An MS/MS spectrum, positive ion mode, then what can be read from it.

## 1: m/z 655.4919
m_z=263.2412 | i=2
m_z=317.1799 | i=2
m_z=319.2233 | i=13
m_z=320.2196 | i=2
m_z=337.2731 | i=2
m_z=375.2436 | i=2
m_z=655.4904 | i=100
Tentative composition C39H68NaO6+. This scan alone may not settle the call. Eluted at 10.8 min.

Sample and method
Source given for the study: food metagenome
MS platform: maXis
Method: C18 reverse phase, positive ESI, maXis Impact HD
Extract: ethanol-water
Material: food
Data set: GFOP - Food - Plate1-26;28
Tags: Food, Global FoodOmics, GFOP, Beverage
